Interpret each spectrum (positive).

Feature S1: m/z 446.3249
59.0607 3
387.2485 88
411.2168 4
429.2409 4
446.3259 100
Probably CAR 18:2, C25H45NO4, as [M+Na]+. Elutes at 1.3 min.
Annotated peaks: 387.2485 C22H36NaO4+ loss of C3H9N; 446.3259 C25H45NNaO4+ precursor

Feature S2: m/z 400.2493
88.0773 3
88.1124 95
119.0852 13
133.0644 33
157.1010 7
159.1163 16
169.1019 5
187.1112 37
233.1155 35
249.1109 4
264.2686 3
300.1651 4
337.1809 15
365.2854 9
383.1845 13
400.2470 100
Low-mass fragments fit 169.1019 C13H13+, 159.1163 C12H15+, 157.1010 C12H13+, 119.0852 C9H11+, 88.1124 C5H14N+. Ranked ion formulas (unconfirmed): C21H38NO4S+ 0.46; C24H34NO4+ 0.17. Elutes at 1.1 min.

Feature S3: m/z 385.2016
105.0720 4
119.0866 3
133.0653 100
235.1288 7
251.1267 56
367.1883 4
C23H29O5+; most likely C23H28O5 as [M+H]+. No structure assigned. Elutes at 1.0 min.
Annotated peaks: 133.0653 C9H9O+; 251.1267 C14H19O4+; 367.1883 C23H27O4+ loss of H2O

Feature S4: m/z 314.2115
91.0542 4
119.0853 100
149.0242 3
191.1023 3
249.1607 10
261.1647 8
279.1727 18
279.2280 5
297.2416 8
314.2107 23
C20H28NO2+; most likely C20H24O2 as [M+NH4]+. No structure assigned. Elutes at 1.3 min.
Annotated peaks: 119.0853 C9H11+; 261.1647 C20H21+ loss of 2 H2O + NH3; 279.1727 C20H23O+ loss of H2O + NH3; 314.2107 C20H28NO2+ precursor

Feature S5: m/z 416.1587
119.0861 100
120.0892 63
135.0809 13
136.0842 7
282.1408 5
Low-mass fragments fit 135.0809 C9H11O+, 119.0861 C9H11+. Ranked ion formulas (unconfirmed): C24H22N3O4+ 0.39. Elutes at 0.7 min.

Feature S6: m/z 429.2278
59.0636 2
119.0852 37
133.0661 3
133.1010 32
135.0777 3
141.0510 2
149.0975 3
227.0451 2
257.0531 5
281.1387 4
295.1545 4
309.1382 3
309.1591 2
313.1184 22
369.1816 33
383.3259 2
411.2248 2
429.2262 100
Ion formula probably C25H33O6+. A better scan would help confirm this. Elutes at 0.8 min.
Annotated peaks: 119.0852 C9H11+; 133.1010 C10H13+; 281.1387 C15H21O5+; 295.1545 C16H23O5+; 429.2262 C25H33O6+ precursor

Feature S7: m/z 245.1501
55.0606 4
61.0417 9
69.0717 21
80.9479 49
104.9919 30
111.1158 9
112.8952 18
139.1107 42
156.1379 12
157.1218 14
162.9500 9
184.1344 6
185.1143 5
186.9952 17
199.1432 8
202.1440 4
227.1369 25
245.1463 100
Low-mass fragments fit 111.1158 C8H15+. Elutes at 0.4 min.

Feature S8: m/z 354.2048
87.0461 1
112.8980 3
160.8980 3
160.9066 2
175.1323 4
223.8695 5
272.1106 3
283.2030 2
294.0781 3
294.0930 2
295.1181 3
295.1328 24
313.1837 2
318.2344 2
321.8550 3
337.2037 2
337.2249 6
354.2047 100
Ion formula probably C22H28NO3+. Elutes at 0.5 min.

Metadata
Species: Mus musculus
Study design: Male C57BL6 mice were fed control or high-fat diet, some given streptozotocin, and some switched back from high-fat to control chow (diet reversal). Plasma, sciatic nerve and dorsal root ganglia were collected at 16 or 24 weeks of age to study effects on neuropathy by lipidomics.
Strain: C57BL/6
Material: sciatic nerve
Time: 16 weeks of age
Treatment: high-fat diet
Title: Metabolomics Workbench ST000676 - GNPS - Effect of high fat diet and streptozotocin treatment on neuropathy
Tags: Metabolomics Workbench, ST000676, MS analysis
